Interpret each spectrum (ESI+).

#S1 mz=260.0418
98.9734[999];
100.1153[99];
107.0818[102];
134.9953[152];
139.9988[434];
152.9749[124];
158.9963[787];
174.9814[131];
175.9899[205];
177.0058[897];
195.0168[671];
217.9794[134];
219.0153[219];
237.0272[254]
Probably not a sample metabolite as such: calcium adduct ion, CaC8H14NO6+. Confidence 0.95. It comes off at 0.6 min.

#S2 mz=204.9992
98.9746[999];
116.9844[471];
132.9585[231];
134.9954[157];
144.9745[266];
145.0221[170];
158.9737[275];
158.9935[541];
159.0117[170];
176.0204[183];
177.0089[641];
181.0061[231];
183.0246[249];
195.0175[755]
Best ion formula, uncertain: C6H6ClN2O4+. This scan alone may not settle the call. Some main peaks are unassigned, so the spectrum may be mixed. It comes off at 0.6 min.

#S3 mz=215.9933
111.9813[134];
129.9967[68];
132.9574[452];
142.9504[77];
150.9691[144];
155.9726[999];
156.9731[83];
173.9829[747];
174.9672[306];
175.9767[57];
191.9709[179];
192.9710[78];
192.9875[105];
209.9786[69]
Reads as inorganic or metal-containing ion. Confidence 0.80. It comes off at 1.0 min.

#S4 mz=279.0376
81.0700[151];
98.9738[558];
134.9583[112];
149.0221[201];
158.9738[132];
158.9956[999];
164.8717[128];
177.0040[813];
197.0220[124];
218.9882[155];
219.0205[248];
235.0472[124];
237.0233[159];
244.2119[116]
Neutral losses: CO2 to 235.0472, C6H12O6 to 98.9738. It comes off at 1.2 min.

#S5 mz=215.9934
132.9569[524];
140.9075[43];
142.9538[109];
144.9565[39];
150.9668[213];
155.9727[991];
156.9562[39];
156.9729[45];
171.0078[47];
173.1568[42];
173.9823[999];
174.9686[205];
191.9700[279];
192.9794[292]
Reads as inorganic or metal-containing ion. Confidence 0.80. It comes off at 1.5 min.

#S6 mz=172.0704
82.0515[43];
84.9580[18];
126.0856[12];
128.0435[562] C4H6N3O2+ (loss of C2H4O);
130.0514[12];
130.9669[16];
132.9576[12];
133.0604[14];
134.9848[12];
155.1055[18];
155.9709[36];
172.0702[999] C6H10N3O3+ precursor
Tentatively Metronidazole, Cc1ncc([N+](=O)[O-])n1CCO (C6H9N3O3, [M+H]+). This spectrum alone may not be enough to confirm it. Confidence 0.57. It comes off at 2.0 min.
Possible structures for C6H9N3O3 [M+H]+ (probability): Metronidazole, Cc1ncc([N+](=O)[O-])n1CCO (0.57) | other (0.43)

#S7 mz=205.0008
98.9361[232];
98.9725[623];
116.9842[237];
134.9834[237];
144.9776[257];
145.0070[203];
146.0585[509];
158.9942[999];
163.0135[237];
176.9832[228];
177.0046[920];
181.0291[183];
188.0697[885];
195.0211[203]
Best ion formula, uncertain: C6H6ClN2O4+. It comes off at 2.8 min.

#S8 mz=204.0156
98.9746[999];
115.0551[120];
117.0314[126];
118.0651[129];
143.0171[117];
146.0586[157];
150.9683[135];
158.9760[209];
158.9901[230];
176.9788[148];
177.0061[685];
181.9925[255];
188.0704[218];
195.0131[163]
Unassigned. It comes off at 2.8 min.

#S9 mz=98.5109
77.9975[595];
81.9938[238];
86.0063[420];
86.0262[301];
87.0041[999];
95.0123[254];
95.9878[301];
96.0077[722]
Unknown. It comes off at 3.8 min.

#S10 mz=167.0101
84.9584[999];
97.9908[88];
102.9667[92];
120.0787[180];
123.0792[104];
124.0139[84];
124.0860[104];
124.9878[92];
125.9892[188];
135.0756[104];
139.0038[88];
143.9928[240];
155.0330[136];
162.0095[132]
Reads as inorganic or metal-containing ion. Confidence 0.80. It comes off at 4.7 min.

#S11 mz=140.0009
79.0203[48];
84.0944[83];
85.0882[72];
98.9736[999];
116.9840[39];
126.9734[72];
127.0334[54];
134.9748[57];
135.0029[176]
Formula candidates: C5H3ClN3+, score 0.20. It comes off at 6.0 min.

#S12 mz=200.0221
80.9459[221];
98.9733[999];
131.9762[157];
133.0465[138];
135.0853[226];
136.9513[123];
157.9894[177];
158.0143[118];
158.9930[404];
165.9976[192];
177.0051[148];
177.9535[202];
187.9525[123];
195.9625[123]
Best ion formula, uncertain: C4H10NO6S+. Some main peaks are unassigned, so the spectrum may be mixed. It comes off at 6.0 min.

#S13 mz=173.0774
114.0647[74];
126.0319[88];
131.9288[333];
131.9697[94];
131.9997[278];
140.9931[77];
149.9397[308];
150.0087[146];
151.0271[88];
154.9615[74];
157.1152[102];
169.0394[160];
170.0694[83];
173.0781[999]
No annotation. It comes off at 6.1 min.

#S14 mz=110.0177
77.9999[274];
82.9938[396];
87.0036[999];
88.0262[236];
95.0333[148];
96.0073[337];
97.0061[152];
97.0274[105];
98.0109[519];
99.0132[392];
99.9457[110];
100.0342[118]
Probably not a sample metabolite as such: magnesium adduct ion, MgC2H7O2Na+. Confidence 0.81. It comes off at 6.8 min.

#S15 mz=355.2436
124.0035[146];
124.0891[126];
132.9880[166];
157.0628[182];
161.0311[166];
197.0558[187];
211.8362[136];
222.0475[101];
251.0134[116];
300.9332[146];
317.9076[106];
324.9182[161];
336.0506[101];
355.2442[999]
Best ion formula, uncertain: C18H36NaO5+. Another ion of the same compound would help confirm this. Some main peaks are unassigned, so the spectrum may be mixed. It comes off at 6.9 min.

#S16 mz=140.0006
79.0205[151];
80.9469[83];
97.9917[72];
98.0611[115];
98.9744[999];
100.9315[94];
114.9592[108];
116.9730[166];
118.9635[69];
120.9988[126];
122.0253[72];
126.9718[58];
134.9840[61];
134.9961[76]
Reads as inorganic or metal-containing ion. This scan alone may not settle the call. Confidence 0.74. It comes off at 7.7 min.

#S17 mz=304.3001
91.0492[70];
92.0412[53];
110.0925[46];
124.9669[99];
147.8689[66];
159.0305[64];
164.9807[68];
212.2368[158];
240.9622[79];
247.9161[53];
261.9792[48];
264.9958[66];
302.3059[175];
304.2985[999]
Best ion formula, uncertain: C21H38N+. It comes off at 8.2 min.

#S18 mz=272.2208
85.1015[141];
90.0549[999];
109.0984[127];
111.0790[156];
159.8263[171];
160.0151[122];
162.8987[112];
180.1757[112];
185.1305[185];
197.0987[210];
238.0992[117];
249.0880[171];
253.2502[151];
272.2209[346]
Ion C15H30NO3+, likely [M+H]+ of C15H29NO3; structure open. It comes off at 8.3 min.

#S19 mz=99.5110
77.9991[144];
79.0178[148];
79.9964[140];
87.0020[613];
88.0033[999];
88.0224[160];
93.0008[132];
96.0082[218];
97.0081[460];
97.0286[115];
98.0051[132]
Unknown. It comes off at 8.5 min.

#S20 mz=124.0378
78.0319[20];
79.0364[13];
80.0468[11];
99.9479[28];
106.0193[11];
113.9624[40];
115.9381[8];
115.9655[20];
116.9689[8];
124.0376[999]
Neutral losses: CO2 to 80.0468, CH2O2 to 78.0319. It comes off at 8.5 min.

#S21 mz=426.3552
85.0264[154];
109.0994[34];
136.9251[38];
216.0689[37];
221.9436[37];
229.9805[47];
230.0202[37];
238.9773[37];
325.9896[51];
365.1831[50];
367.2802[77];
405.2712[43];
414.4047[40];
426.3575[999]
Best ion formula, uncertain: C25H48NO4+. This scan alone may not settle the call. It comes off at 9.0 min.

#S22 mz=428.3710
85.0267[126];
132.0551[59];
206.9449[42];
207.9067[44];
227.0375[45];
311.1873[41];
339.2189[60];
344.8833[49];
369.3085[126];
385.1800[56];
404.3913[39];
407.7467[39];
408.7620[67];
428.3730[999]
Best ion formula, uncertain: C25H50NO4+. This scan alone may not settle the call. It comes off at 9.6 min.

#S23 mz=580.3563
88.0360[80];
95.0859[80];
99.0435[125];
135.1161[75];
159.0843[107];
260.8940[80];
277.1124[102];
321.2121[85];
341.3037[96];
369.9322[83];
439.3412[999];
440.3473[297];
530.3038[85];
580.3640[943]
Not annotated. It comes off at 9.7 min.

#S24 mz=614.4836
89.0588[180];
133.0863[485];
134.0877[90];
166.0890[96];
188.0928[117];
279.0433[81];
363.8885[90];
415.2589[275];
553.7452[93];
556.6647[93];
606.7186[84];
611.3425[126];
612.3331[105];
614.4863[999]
Unassigned. It comes off at 9.8 min.

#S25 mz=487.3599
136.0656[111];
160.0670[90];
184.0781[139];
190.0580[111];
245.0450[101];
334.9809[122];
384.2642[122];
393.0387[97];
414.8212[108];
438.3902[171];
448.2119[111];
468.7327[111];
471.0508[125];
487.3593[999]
The ion is C25H52NaO7+. Another ion of the same compound would help confirm this. It comes off at 9.9 min.

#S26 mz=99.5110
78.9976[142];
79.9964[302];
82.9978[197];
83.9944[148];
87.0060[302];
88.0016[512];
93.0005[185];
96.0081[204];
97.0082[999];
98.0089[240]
Unknown. It comes off at 10.2 min.

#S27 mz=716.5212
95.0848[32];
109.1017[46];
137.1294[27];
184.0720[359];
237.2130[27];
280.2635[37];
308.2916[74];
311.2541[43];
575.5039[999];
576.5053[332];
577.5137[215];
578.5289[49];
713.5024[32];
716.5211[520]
The ion is C39H75NO8P+. It comes off at 11.0 min.

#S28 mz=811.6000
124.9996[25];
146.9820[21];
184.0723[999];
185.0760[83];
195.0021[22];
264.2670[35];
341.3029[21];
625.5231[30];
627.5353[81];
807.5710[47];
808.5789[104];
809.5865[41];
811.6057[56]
A weak lead: PC 38:4, C46H84NO8P, [M+H]+. The selected precursor is its M+1 isotope peak. Confidence 0.61. It comes off at 11.0 min.

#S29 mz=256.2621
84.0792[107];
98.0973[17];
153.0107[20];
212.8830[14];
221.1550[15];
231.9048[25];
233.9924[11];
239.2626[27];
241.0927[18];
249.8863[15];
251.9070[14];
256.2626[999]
Formula candidates: C16H34NO+, score 0.09. It comes off at 11.2 min.

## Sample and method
Organism or sample type: Mus musculus
Mass spectrometer: maXis
Health: autism spectrum disorder model
Dataset: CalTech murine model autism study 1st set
